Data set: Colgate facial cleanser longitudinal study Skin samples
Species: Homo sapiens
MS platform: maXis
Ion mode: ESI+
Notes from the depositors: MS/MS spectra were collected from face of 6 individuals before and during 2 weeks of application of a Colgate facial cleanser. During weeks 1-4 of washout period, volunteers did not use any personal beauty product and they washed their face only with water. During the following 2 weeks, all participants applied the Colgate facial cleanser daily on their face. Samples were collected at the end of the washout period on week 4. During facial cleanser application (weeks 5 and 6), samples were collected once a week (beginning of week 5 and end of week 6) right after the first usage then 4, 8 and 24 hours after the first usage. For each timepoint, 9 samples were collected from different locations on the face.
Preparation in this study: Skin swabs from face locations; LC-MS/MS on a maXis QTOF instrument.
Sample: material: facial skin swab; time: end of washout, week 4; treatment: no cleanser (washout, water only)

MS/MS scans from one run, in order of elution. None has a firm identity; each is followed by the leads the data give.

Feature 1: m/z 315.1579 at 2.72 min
100.1134 38
109.0282 37
120.0822 63
132.0830 31
149.0575 96
157.1286 45
161.0903 39
165.0678 59
181.0523 36
185.1322 59 C14H17+
203.1346 57
211.0756 539 C14H11O2+
212.0805 41
213.0920 53 C14H13O2+
225.0908 161 C15H13O2+ (C4H10O2 lost)
226.0901 54
232.0906 37
237.0922 143 C16H13O2+ (C3H10O2 lost)
238.0974 63
241.0804 33
253.1159 32
261.1166 51
270.1186 34
279.1361 999 C19H19O2+ (2 H2O lost)
280.1391 260
297.1478 436 C19H21O3+ (H2O lost)
298.1543 95
313.1538 61
Annotation?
Tentatively Oc1ccc2cc1Oc1ccc(cc1)CCC(O)CC(O)CC2 or a related isomer (C19H22O4, [M+H]+).
Candidates for C19H22O4 [M+H]+, with the chance of each: Oc1ccc2cc1Oc1ccc(cc1)CCC(O)CC(O)CC2, p=16%; Oc1ccc2cc1Oc1ccc(cc1)CCCCC(O)C(O)C2 (in silico), p=4%; Oc1ccc2cc1Oc1ccc(cc1)C(O)CCCC(O)CC2, p=4%; Oc1ccc2cc1Oc1ccc(cc1)C(O)CC(O)CCCC2, p=3%; something else, p=73%

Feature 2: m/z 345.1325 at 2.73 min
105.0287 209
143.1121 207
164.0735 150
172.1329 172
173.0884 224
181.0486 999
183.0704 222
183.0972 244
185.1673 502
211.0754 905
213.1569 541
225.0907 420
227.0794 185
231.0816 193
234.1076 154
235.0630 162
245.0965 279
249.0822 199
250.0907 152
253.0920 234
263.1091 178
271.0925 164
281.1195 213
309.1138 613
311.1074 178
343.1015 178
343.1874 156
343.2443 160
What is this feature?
Ion C19H21O6+, likely [M+H]+ of C19H20O6; structure open. Much of the strong signal is not assigned to this ion.

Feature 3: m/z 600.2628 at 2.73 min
181.0506 75 C9H9O4+
187.0805 36
192.0393 41
193.0864 43 C11H13O3+
198.0762 52 C9H12NO4+
201.1038 43
219.1027 40
239.0994 42
249.1107 999 C14H17O4+
250.1160 295
251.1272 79 C14H19O4+
256.1002 40 C8H18NO8+
259.1147 36
263.0875 52
267.1224 604 C14H19O5+
268.1232 140
285.0812 38
292.0947 38
318.1188 37
356.1577 36
391.1347 42
439.2136 40
481.1766 41
566.9307 37
597.2747 80
598.1288 36
598.2672 52
598.3272 36
Best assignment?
Tentatively Lyoniresinol 9'-glucoside, COc1cc(C2c3c(cc(OC)c(O)c3OC)CC(CO)C2COC2OC(CO)C(O)C(O)C2O)cc(OC)c1O or a related isomer (C28H38O13, [M+NH4]+).
Candidates for C28H38O13 [M+NH4]+, with the chance of each: Lyoniresinol 9'-glucoside, COc1cc(C2c3c(cc(OC)c(O)c3OC)CC(CO)C2COC2OC(CO)C(O)C(O)C2O)cc(OC)c1O, p=54%; Lyoniresinol 9-glucoside, COc1cc(C2c3c(cc(OC)c(O)c3OC)CC(COC3OC(CO)C(O)C(O)C3O)C2CO)cc(OC)c1O, p=17%; something else, p=29%

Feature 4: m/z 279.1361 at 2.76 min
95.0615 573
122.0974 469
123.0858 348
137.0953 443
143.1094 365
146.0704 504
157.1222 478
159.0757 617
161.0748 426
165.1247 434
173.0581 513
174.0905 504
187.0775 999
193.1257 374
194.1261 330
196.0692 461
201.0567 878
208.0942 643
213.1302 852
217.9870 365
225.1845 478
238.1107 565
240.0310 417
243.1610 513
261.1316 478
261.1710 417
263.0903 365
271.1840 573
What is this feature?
Ion formula probably C19H19O2+. A better scan would help confirm this. Much of the strong signal is not assigned to this ion.

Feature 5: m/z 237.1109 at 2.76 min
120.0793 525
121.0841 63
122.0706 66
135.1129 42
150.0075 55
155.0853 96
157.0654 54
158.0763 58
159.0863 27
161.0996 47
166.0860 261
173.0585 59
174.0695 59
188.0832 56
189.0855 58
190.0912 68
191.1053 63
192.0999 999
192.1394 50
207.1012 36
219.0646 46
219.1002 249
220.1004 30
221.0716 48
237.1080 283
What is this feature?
Neutral losses: H2O to 219.1002.

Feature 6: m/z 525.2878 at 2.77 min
93.0641 6
110.0357 7
135.0963 7
155.0686 8 C6H12NaO3+
169.0688 7
181.0495 124 C9H9O4+
185.0803 28 C9H13O4+
185.1589 7
189.0928 11
199.0611 31 C9H11O5+
219.0991 76
220.1038 21
237.1120 10 C13H17O4+
260.2053 8
267.1719 8
273.1561 7
279.1202 9
281.1429 8
283.1494 19
287.1469 8
295.0780 7
307.1521 9
325.0970 7
343.1017 16
398.8646 8
423.2200 7
523.2551 7
525.2884 999 C22H46NaO12+ precursor
What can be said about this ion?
Likely undecaethylene glycol, OCCOCCOCCOCCOCCOCCOCCOCCOCCOCCOCCO (C22H46O12, [M+Na]+). This ion alone may not settle the call.

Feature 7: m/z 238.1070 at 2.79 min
97.1009 49 C7H13+
107.0535 28
109.1016 80 C8H13+
120.0791 345
121.0855 72
124.0813 45
131.0510 26
137.1297 39
149.0555 50
150.1041 25
163.0721 29
166.0884 92
167.0925 35
181.0891 37
186.0636 34
192.0613 51
192.1016 999 C11H14NO2+ (CH2O2 lost)
193.1042 132
207.1084 52
215.0374 35
219.0993 170
219.2056 39
220.1010 34
220.1791 31
221.0940 42
221.1447 33
236.1599 37
238.1072 498 C12H16NO4+ precursor
Which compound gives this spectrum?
[M+H]+ of C12H15NO4; best candidate, uncertain: N-lactoyl-phenylalanine, CC(O)C(=O)NC(Cc1ccccc1)C(=O)O. Class: Carboxylic acids and derivatives. A better scan would help confirm this.
Candidates for C12H15NO4 [M+H]+, with the chance of each: N-lactoyl-phenylalanine, CC(O)C(=O)NC(Cc1ccccc1)C(=O)O, p=57%; 3-hydroxypropionyl phenylalanine, O=C(CCO)NC(Cc1ccccc1)C(=O)O, p=6%; something else, p=37%

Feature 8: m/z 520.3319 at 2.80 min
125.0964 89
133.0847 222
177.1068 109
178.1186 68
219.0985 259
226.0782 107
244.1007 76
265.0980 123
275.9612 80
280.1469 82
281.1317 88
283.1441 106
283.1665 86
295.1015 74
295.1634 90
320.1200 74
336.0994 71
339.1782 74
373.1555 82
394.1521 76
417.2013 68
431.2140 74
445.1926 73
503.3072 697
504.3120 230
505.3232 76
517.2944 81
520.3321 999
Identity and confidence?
Ion formula C22H50NO12+; adduct and structure open. A better scan would help confirm this.

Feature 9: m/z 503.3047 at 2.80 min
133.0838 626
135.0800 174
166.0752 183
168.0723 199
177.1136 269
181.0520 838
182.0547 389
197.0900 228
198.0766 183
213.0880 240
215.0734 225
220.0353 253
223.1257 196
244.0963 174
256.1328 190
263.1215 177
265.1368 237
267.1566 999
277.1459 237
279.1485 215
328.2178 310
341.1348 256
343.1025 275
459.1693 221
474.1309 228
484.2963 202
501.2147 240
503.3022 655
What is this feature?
Ion formula C22H47O12+; adduct and structure open. A better scan would help confirm this. Much of the strong signal is not assigned to this ion.

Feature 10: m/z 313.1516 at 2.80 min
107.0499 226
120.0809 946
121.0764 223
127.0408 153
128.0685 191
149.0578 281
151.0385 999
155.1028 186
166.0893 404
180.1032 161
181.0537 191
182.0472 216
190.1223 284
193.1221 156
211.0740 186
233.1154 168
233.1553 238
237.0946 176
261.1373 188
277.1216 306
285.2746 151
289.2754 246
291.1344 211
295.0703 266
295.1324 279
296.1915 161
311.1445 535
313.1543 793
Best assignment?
Ion formula C18H21N2O3+; adduct and structure open. A better scan would help confirm this.

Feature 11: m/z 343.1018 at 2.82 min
86.0936 31
110.0724 25
118.0868 24
123.0453 36
132.1038 64
140.0451 26
145.0469 81
147.0830 26
159.0748 28
163.0758 126 C10H11O2+
163.1197 29
177.0583 36
181.0492 999 C9H9O4+
182.0538 77
183.1468 44
185.1624 74
193.0464 28
199.0622 139
213.1626 45
225.0895 26
245.1853 41
297.1728 33
324.1552 24
325.0873 110
325.1632 29
327.1432 29
341.1895 40
343.1050 160 C15H19O9+ precursor
Which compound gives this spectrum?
Ion C15H19O9+, likely [M+H]+ of C15H18O9; structure open. A better scan would help confirm this.

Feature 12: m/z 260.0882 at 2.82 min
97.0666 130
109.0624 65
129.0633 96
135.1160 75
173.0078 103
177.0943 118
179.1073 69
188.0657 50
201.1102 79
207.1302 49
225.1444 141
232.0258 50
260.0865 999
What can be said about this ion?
Ion formula probably C12H15NNaO4+. A better scan would help confirm this.

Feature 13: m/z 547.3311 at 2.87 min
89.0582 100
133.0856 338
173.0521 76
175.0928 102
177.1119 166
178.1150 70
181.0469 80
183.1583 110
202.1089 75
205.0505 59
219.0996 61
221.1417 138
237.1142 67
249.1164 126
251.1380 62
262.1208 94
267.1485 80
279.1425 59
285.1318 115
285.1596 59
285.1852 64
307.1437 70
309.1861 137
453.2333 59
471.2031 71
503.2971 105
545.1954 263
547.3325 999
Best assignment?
Ion formula C24H51O13+; adduct and structure open. A better scan would help confirm this.

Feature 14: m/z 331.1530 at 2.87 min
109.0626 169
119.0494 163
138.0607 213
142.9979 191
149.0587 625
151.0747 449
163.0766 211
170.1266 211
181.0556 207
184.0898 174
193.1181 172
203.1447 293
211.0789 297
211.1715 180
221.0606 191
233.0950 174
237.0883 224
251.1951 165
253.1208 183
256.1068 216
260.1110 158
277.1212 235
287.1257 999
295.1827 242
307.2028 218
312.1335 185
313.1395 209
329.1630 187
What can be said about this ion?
Ion formula C19H23O5+; adduct and structure open.

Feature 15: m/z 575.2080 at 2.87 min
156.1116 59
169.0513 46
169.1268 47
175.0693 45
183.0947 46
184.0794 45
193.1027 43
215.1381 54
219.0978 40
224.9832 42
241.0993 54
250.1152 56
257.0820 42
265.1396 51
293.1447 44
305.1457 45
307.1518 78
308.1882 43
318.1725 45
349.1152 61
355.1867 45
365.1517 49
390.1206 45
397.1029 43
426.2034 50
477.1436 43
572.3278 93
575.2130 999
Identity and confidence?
Ion formula probably C27H36NaO12+. A better scan would help confirm this.

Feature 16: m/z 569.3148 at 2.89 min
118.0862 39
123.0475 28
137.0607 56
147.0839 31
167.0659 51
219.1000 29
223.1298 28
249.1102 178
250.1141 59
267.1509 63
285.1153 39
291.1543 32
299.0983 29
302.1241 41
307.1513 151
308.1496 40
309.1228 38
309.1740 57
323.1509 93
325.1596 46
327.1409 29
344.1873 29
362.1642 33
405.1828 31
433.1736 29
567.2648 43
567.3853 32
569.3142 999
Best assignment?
Ion formula probably C24H50NaO13+. This ion alone may not settle the call.

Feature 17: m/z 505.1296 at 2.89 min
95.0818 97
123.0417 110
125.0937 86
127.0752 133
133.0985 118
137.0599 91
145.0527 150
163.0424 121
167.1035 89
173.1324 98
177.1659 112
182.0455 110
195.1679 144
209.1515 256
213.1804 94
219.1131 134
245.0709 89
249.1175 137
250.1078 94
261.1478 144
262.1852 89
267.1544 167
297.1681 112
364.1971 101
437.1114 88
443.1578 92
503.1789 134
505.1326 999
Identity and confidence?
Ion formula probably C22H26NaO12+. A better scan would help confirm this.

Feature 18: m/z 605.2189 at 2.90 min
85.0302 134
87.0434 84 C4H7O2+
91.0542 111 C7H7+
132.0962 92
133.0872 98
177.1127 84 C8H17O4+
183.1043 83
207.0616 104 C9H12NaO4+
219.1024 84 C13H15O3+
223.1165 85 C9H19O6+
227.1630 83
234.0889 126
249.1176 186
249.1554 87
257.1532 87 C17H21O2+
267.1665 92
307.1516 207
319.1507 88 C16H24NaO5+
322.9935 85
335.1617 104
337.1144 96 C13H21O10+
353.1659 98
379.1580 131
424.0380 87
443.1521 157
534.2756 96
602.2089 91
605.2195 999 C28H38NaO13+ precursor
What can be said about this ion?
Tentatively Lyoniresinol 9'-glucoside, COc1cc(C2c3c(cc(OC)c(O)c3OC)CC(CO)C2COC2OC(CO)C(O)C(O)C2O)cc(OC)c1O or a related isomer (C28H38O13, [M+Na]+). A better scan would help confirm this.
Candidates for C28H38O13 [M+Na]+, with the chance of each: Lyoniresinol 9'-glucoside, COc1cc(C2c3c(cc(OC)c(O)c3OC)CC(CO)C2COC2OC(CO)C(O)C(O)C2O)cc(OC)c1O, p=54%; Lyoniresinol 9-glucoside, COc1cc(C2c3c(cc(OC)c(O)c3OC)CC(COC3OC(CO)C(O)C(O)C3O)C2CO)cc(OC)c1O, p=5%; COc1cc(C2c3c(cc(OC)c(OC)c3O)CC(CO)C2COC2OC(CO)C(O)C(O)C2O)cc(OC)c1O, p=4%; COc1cc(C2c3c(cc(OC)c(OC)c3O)CC(COC3OC(CO)C(O)C(O)C3O)C2CO)cc(O)c1OC, p=3%; something else, p=34%

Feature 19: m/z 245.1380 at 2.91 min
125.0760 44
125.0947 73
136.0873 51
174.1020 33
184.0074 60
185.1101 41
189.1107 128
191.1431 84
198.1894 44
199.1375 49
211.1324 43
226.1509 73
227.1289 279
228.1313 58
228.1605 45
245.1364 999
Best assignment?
Ion formula probably C12H21O5+. A better scan would help confirm this.
